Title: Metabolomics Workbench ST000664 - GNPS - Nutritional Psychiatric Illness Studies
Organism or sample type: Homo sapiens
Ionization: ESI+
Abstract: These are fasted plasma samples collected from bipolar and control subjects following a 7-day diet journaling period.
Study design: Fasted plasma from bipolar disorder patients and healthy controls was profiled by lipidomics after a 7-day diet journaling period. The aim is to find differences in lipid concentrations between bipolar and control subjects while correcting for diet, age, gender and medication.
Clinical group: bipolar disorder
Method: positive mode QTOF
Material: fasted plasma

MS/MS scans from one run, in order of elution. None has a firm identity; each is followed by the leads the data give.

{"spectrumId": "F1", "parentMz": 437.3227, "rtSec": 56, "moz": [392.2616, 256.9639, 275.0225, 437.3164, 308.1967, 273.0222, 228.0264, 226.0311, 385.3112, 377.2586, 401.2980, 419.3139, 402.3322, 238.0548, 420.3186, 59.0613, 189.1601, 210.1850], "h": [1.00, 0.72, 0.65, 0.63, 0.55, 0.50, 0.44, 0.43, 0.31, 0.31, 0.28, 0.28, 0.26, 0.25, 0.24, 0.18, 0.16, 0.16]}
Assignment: Neutral losses: H2O to 419.3139. Fragments with one fitting formula: 59.0613 C2H7N2+.

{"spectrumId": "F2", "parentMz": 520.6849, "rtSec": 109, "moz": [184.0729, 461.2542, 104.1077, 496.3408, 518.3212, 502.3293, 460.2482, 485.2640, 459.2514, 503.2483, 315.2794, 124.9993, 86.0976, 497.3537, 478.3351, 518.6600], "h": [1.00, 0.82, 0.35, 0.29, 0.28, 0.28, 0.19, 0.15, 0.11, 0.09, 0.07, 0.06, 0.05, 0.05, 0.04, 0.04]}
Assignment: Fragments with one fitting formula: 104.1077 C5H14NO+, 86.0976 C5H12N+.

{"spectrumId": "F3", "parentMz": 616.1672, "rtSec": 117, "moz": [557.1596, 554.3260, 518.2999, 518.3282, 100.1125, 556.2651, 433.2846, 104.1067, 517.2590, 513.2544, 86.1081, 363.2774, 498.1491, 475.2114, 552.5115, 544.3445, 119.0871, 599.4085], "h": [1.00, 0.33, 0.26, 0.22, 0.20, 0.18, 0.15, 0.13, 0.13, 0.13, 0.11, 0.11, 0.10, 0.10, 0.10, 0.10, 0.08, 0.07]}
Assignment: Fragments with one fitting formula: 104.1067 C5H14NO+, 100.1125 C6H14N+.
